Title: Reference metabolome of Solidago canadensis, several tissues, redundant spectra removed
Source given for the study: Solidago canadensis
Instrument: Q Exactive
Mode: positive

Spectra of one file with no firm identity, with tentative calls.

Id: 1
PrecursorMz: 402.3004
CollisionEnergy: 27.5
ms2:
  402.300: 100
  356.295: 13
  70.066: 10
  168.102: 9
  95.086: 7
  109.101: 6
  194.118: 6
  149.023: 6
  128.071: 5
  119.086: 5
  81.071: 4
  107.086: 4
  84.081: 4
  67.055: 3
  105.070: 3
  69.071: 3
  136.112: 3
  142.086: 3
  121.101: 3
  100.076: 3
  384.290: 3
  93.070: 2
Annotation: Likely formula C25H39NO3 ([M+H]+, ion C25H40NO3+). (p = 0.72).
Peaks:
- 67.055: C5H7+
- 69.071: C5H9+
- 70.066: C4H8N+
- 81.071: C6H9+
- 84.081: C5H10N+
- 93.070: C7H9+
- 95.086: C7H11+
- 100.076: C5H10NO+
- 105.070: C8H9+
- 107.086: C8H11+
- 109.101: C8H13+
- 119.086: C9H11+
- 121.101: C9H13+
- 128.071: C6H10NO2+
- 136.112: C9H14N+
- 142.086: C7H12NO2+
- 149.023: C8H5O3+
- 168.102: C9H14NO2+
- 194.118: C11H16NO2+
- 356.295: C24H38NO+ (CH2O2 lost)
- 384.290: C25H38NO2+ (H2O lost)
- 402.300: C25H40NO3+ (precursor)

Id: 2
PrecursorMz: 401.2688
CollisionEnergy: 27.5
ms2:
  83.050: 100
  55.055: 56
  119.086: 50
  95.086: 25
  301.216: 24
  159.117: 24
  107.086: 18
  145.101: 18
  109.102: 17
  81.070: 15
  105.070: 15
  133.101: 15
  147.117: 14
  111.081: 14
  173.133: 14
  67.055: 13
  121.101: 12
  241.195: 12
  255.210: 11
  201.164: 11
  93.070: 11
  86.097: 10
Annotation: Neutral losses: C6H10O4 to 255.210. Low-mass fragments fit 173.133 C13H17+, 159.117 C12H15+, 147.117 C11H15+, 145.101 C11H13+, 133.101 C10H13+, 121.101 C9H13+, 119.086 C9H11+, 111.081 C7H11O+, 109.102 C8H13+, 107.086 C8H11+, 105.070 C8H9+, 95.086 C7H11+, 93.070 C7H9+, 86.097 C5H12N+, 83.050 C5H7O+, 81.070 C6H9+, 67.055 C5H7+.

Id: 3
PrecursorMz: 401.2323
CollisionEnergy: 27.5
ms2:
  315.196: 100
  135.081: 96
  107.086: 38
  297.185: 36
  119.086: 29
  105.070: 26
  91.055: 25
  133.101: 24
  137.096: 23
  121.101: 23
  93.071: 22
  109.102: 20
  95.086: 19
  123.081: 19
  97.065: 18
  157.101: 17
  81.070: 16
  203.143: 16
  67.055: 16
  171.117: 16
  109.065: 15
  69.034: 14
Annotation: Likely formula C24H32O5 ([M+H]+, ion C24H33O5+). (p = 0.84).
Peaks:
- 67.055: C5H7+
- 69.034: C4H5O+
- 81.070: C6H9+
- 91.055: C7H7+
- 93.071: C7H9+
- 95.086: C7H11+
- 97.065: C6H9O+
- 105.070: C8H9+
- 107.086: C8H11+
- 109.065: C7H9O+
- 109.102: C8H13+
- 119.086: C9H11+
- 121.101: C9H13+
- 123.081: C8H11O+
- 133.101: C10H13+
- 135.081: C9H11O+
- 137.096: C9H13O+
- 157.101: C12H13+
- 171.117: C13H15+
- 203.143: C14H19O+
- 297.185: C20H25O2+
- 315.196: C20H27O3+ (C4H6O2 lost)

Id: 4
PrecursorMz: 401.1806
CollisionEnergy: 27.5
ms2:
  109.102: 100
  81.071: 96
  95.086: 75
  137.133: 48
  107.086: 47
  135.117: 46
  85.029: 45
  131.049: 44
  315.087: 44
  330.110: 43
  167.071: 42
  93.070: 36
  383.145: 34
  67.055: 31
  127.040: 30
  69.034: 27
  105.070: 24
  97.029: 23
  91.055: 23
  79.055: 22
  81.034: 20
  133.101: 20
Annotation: Likely formula C19H28O9 ([M+H]+, ion C19H29O9+). (p = 0.85).
Peaks:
- 67.055: C5H7+
- 69.034: C4H5O+
- 79.055: C6H7+
- 81.034: C5H5O+
- 81.071: C6H9+
- 85.029: C4H5O2+
- 91.055: C7H7+
- 93.070: C7H9+
- 95.086: C7H11+
- 97.029: C5H5O2+
- 105.070: C8H9+
- 107.086: C8H11+
- 109.102: C8H13+
- 127.040: C6H7O3+
- 131.049: C9H7O+
- 133.101: C10H13+
- 135.117: C10H15+
- 137.133: C10H17+
- 167.071: C9H11O3+

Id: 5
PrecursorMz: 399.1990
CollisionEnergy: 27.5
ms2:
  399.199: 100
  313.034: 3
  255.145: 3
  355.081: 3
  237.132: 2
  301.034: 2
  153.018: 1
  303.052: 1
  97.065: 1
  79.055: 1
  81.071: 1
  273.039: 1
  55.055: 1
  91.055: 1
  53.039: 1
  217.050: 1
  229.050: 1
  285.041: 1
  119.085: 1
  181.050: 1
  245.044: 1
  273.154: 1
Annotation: Low-mass fragments fit 119.085 C9H11+, 97.065 C6H9O+, 91.055 C7H7+, 81.071 C6H9+, 79.055 C6H7+.

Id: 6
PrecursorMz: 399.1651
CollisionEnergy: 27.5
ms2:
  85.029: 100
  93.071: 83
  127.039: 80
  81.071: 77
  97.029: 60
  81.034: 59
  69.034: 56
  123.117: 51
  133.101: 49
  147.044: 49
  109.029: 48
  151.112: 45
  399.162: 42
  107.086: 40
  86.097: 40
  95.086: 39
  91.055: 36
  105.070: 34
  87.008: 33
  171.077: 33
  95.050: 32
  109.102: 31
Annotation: Low-mass fragments fit 171.077 C7H11N2O3+, 151.112 C10H15O+, 133.101 C10H13+, 127.039 C6H7O3+, 123.117 C9H15+, 109.102 C8H13+, 109.029 C6H5O2+, 107.086 C8H11+, 105.070 C8H9+, 97.029 C5H5O2+, 95.086 C7H11+, 95.050 C6H7O+, 93.071 C7H9+, 91.055 C7H7+, 87.008 C3H3O3+, 86.097 C5H12N+, 85.029 C4H5O2+, 81.071 C6H9+, 81.034 C5H5O+.

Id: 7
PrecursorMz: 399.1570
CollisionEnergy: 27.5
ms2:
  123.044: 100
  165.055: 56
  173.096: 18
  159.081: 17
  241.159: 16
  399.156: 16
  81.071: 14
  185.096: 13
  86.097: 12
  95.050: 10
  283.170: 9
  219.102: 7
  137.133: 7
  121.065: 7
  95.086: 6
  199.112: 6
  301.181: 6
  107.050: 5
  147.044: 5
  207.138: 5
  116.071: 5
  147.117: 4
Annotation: Low-mass fragments fit 137.133 C10H17+, 123.044 C7H7O2+, 121.065 C8H9O+, 107.050 C7H7O+, 95.086 C7H11+, 95.050 C6H7O+, 86.097 C5H12N+, 81.071 C6H9+.

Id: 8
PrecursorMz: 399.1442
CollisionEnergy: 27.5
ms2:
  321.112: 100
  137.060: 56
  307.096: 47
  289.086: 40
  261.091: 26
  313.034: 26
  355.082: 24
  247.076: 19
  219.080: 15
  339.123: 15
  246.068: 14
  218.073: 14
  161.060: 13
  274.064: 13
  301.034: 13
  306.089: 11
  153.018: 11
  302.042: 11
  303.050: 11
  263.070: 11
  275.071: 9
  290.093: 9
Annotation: Tentatively COc1cc(C2Oc3c(OC)cc(C=CC=O)cc3C2COC(C)=O)ccc1O or a related isomer (C22H22O7, [M+H]+). (p = 0.52).
Peaks:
- 137.060: C8H9O2+
- 153.018: C7H5O4+
- 161.060: C10H9O2+
- 218.073: C16H10O+•
- 219.080: C16H11O+
- 246.068: C17H10O2+•
- 247.076: C17H11O2+
- 261.091: C18H13O2+
- 263.070: C17H11O3+
- 289.086: C19H13O3+
- 301.034: C15H9O7+ (C7H14 lost)
- 302.042: C15H10O7+•
- 303.050: C15H11O7+ (C7H12 lost)
- 306.089: C19H14O4+•
- 307.096: C19H15O4+ (C3H8O3 lost)
- 313.034: C16H9O7+ (C6H14 lost)
- 321.112: C20H17O4+ (C2H6O3 lost)
- 339.123: C20H19O5+ (C2H4O2 lost)
- 355.082: C19H15O7+ (C3H8 lost)
Chance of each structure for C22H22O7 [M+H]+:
- COc1cc(C2Oc3c(OC)cc(C=CC=O)cc3C2COC(C)=O)ccc1O: 0.38
- other: 0.62

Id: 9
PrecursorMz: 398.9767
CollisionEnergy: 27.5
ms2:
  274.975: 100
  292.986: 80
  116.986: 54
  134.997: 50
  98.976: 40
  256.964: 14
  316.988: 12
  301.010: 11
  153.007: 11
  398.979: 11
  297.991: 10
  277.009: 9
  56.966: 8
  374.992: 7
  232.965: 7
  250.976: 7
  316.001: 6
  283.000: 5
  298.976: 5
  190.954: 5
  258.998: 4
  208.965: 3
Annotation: Reads as inorganic or metal-containing ion. (p = 0.80)

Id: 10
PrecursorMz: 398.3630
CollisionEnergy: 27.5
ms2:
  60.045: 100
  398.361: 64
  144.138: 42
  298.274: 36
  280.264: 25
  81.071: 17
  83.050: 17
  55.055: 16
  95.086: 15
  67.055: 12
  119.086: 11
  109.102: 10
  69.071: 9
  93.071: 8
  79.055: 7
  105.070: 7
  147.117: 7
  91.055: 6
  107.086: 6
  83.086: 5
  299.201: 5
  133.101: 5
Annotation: Low-mass fragments fit 147.117 C11H15+, 144.138 C8H18NO+, 133.101 C10H13+, 119.086 C9H11+, 109.102 C8H13+, 107.086 C8H11+, 105.070 C8H9+, 95.086 C7H11+, 93.071 C7H9+, 91.055 C7H7+, 83.086 C6H11+, 83.050 C5H7O+, 81.071 C6H9+, 67.055 C5H7+.

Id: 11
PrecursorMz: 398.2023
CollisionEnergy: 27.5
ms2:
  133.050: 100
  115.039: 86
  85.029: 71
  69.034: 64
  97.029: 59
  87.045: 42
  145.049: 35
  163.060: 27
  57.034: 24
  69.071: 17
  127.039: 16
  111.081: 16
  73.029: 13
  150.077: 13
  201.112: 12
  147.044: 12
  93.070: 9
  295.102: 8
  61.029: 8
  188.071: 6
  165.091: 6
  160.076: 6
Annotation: Tentatively 3-Methyl-3-butenyl apiosyl-(1->6)-glucoside, C=C(C)CCOC1OC(COC2OCC(O)(CO)C2O)C(O)C(O)C1O or a related isomer (C16H28O10, [M+NH4]+). (p = 0.50).
Peaks:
- 57.034: C3H5O+
- 61.029: C2H5O2+
- 69.034: C4H5O+
- 69.071: C5H9+
- 73.029: C3H5O2+
- 85.029: C4H5O2+
- 87.045: C4H7O2+
- 93.070: C7H9+
- 97.029: C5H5O2+
- 111.081: C7H11O+
- 115.039: C5H7O3+
- 127.039: C6H7O3+
- 133.050: C5H9O4+
- 145.049: C6H9O4+
- 147.044: C9H7O2+
- 150.077: C5H12NO4+
- 160.076: C10H10NO+
- 163.060: C6H11O5+
- 165.091: C10H13O2+
- 188.071: C11H10NO2+
- 201.112: C10H17O4+
Chance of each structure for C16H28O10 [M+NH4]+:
- 3-Methyl-3-butenyl apiosyl-(1->6)-glucoside, C=C(C)CCOC1OC(COC2OCC(O)(CO)C2O)C(O)C(O)C1O: 0.10
- other: 0.90

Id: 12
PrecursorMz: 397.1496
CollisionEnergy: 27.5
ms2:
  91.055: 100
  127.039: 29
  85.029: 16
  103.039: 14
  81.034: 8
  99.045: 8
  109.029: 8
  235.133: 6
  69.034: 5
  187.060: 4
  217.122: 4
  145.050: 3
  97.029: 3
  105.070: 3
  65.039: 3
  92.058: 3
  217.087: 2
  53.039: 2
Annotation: The ion is C19H25O9+. (p = 0.99).
Peaks:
- 69.034: C4H5O+
- 81.034: C5H5O+
- 85.029: C4H5O2+
- 91.055: C7H7+
- 99.045: C5H7O2+
- 103.039: C4H7O3+
- 109.029: C6H5O2+
- 127.039: C6H7O3+
- 187.060: C8H11O5+
- 235.133: C14H19O3+
Chance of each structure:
- CC(O)(CC(=O)O)CC(=O)OCC1OC(OCc2ccccc2)C(O)C(O)C1O as [M+H-H2O]+: 0.30
- CC(=O)OCC1OC(OCc2ccccc2)C(O)C(OC(C)=O)C1OC(C)=O as [M+H]+: 0.12
- other: 0.58

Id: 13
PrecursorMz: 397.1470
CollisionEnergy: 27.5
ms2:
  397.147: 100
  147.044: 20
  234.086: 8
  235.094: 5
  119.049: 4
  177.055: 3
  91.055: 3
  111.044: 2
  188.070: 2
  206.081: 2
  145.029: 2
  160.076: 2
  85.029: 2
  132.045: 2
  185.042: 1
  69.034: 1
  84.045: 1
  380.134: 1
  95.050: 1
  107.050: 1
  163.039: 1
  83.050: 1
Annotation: Neutral losses: C6H10O5 to 235.094. Low-mass fragments fit 111.044 C6H7O2+, 107.050 C7H7O+, 95.050 C6H7O+, 91.055 C7H7+, 85.029 C4H5O2+, 84.045 C4H6NO+, 83.050 C5H7O+, 69.034 C4H5O+.

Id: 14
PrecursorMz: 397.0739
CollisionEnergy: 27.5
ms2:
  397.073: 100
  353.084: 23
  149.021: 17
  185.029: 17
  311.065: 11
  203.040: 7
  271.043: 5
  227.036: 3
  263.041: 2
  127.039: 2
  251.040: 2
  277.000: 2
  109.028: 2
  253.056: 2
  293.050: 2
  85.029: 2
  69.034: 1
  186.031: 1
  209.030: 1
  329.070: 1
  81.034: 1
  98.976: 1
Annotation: Likely formula C15H18O11 ([M+Na]+, ion C15H18NaO11+). (p = 0.80).
Peaks:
- 69.034: C4H5O+
- 81.034: C5H5O+
- 85.029: C4H5O2+
- 109.028: C6H5O2+
- 127.039: C6H7O3+
- 149.021: C6H6NaO3+
- 185.029: C4H9O8+
- 203.040: C4H11O9+
- 209.030: C6H9O8+
- 251.040: C8H11O9+
- 253.056: C8H13O9+
- 263.041: C9H11O9+
- 271.043: C9H12NaO8+
- 293.050: C10H13O10+
- 353.084: C14H18NaO9+ (CO2 lost)
- 397.073: C15H18NaO11+ (precursor)

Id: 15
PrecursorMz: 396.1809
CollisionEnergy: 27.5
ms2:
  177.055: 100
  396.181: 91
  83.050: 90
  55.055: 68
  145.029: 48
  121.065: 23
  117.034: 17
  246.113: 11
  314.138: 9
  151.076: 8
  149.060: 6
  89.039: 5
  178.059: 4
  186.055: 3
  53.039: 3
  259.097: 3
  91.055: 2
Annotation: Likely formula C23H25NO5 ([M+H]+, ion C23H26NO5+). (p = 0.84).
Peaks:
- 55.055: C4H7+
- 83.050: C5H7O+
- 89.039: C7H5+
- 117.034: C8H5O+
- 121.065: C8H9O+
- 145.029: C9H5O2+
- 149.060: C9H9O2+
- 151.076: C9H11O2+
- 177.055: C10H9O3+
- 246.113: C14H16NO3+
- 396.181: C23H26NO5+ (precursor)
Chance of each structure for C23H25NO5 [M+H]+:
- CC=C(C)C(=O)Oc1ccc(C=CC(=O)NCCc2ccc(O)cc2)cc1OC (in silico): 0.15
- other: 0.85

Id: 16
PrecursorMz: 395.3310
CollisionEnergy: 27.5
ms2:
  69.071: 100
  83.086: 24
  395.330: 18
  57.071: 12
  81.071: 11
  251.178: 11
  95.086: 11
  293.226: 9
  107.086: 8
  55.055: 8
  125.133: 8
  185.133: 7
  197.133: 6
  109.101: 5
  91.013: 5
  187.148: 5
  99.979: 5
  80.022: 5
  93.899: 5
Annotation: Likely formula C28H42O ([M+H]+, ion C28H43O+). Likely class: Steroids and steroid derivatives. (p = 0.73).
Peaks:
- 55.055: C4H7+
- 57.071: C4H9+
- 69.071: C5H9+
- 81.071: C6H9+
- 83.086: C6H11+
- 95.086: C7H11+
- 107.086: C8H11+
- 109.101: C8H13+
- 125.133: C9H17+
- 185.133: C14H17+
- 187.148: C14H19+
- 197.133: C15H17+
- 293.226: C22H29+
- 395.330: C28H43O+ (precursor)
Chance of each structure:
- CC(C)C(C)C=CC(C)C1CC=C2C3=C(CCC21C)C1(C)CCC(O)CC1=CC3 as [M+H]+: 0.34
- Cerevisterol, CC(C)C(C)C=CC(C)C1CCC2C3=CC(O)C4(O)CC(O)CCC4(C)C3CCC21C as [M+H-2H2O]+: 0.14
- other: 0.52

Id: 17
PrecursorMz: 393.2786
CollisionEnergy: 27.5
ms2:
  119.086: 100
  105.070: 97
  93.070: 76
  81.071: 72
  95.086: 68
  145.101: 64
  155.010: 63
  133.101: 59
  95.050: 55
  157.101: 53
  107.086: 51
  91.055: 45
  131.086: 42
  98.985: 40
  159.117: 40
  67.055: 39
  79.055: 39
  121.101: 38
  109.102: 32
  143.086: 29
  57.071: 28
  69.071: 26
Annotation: Likely formula C27H36O2 ([M+H]+, ion C27H37O2+). Likely class: Prenol lipids. (p = 0.74).
Peaks:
- 57.071: C4H9+
- 67.055: C5H7+
- 69.071: C5H9+
- 79.055: C6H7+
- 81.071: C6H9+
- 91.055: C7H7+
- 93.070: C7H9+
- 95.050: C6H7O+
- 95.086: C7H11+
- 105.070: C8H9+
- 107.086: C8H11+
- 109.102: C8H13+
- 119.086: C9H11+
- 121.101: C9H13+
- 131.086: C10H11+
- 133.101: C10H13+
- 143.086: C11H11+
- 145.101: C11H13+
- 157.101: C12H13+
- 159.117: C12H15+
Chance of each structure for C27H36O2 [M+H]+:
- 3-hydroxy-10'-apo-alpha-carotenal, CC(C=CC=O)=CC=CC=C(C)C=CC=C(C)C=CC1C(C)=CC(O)CC1(C)C: 0.37
- other: 0.63

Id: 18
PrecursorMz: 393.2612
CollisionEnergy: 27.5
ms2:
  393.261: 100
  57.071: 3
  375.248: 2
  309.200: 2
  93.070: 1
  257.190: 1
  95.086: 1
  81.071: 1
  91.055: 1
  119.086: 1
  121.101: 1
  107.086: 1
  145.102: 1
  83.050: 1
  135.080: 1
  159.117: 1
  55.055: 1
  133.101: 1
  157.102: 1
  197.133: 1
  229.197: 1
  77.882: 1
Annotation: Low-mass fragments fit 159.117 C12H15+, 157.102 C12H13+, 145.102 C11H13+, 135.080 C9H11O+, 133.101 C10H13+, 121.101 C9H13+, 119.086 C9H11+, 107.086 C8H11+, 95.086 C7H11+, 93.070 C7H9+, 91.055 C7H7+, 83.050 C5H7O+, 81.071 C6H9+.

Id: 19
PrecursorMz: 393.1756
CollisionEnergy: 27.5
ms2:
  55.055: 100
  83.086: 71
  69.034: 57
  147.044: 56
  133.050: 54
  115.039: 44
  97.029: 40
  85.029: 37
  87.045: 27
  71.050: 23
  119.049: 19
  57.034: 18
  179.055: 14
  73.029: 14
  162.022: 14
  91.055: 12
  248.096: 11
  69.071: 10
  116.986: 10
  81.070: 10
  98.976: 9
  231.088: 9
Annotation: Ion formula probably C17H29O10+. (p = 0.78).
Peaks:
- 55.055: C4H7+
- 57.034: C3H5O+
- 69.034: C4H5O+
- 69.071: C5H9+
- 71.050: C4H7O+
- 73.029: C3H5O2+
- 81.070: C6H9+
- 83.086: C6H11+
- 85.029: C4H5O2+
- 87.045: C4H7O2+
- 91.055: C7H7+
- 97.029: C5H5O2+
- 115.039: C5H7O3+
- 119.049: C8H7O+
- 133.050: C5H9O4+
- 147.044: C9H7O2+
- 179.055: C6H11O6+

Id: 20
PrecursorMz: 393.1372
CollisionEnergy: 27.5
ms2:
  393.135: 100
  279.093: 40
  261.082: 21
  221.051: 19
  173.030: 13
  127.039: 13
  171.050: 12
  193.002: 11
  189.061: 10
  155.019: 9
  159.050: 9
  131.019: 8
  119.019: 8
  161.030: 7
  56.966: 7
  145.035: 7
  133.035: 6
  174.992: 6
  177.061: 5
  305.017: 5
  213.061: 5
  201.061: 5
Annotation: Low-mass fragments fit 127.039 C6H7O3+.

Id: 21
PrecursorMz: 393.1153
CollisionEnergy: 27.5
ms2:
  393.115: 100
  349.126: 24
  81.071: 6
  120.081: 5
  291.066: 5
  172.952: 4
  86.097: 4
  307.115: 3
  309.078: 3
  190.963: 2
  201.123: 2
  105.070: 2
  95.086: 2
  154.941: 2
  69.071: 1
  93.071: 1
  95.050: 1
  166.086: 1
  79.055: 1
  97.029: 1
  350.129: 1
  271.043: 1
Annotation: Ranked ion formulas (unconfirmed): C15H25N2O6S2+ (82% of fragment height). Neutral losses: CO2 to 349.126, C3H2O3 to 307.115. Low-mass fragments fit 120.081 C8H10N+, 105.070 C8H9+, 95.086 C7H11+, 86.097 C5H12N+, 81.071 C6H9+, 69.071 C5H9+.

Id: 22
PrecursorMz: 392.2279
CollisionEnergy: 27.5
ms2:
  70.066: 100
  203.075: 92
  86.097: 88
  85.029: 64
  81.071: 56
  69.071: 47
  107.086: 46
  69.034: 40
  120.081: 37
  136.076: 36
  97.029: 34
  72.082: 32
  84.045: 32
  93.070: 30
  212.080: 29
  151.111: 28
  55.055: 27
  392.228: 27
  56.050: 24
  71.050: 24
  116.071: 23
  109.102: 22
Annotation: Low-mass fragments fit 136.076 C8H10NO+, 120.081 C8H10N+, 116.071 C5H10NO2+, 109.102 C8H13+, 107.086 C8H11+, 97.029 C5H5O2+, 93.070 C7H9+, 86.097 C5H12N+, 85.029 C4H5O2+, 84.045 C4H6NO+, 81.071 C6H9+, 72.082 C4H10N+, 71.050 C4H7O+.
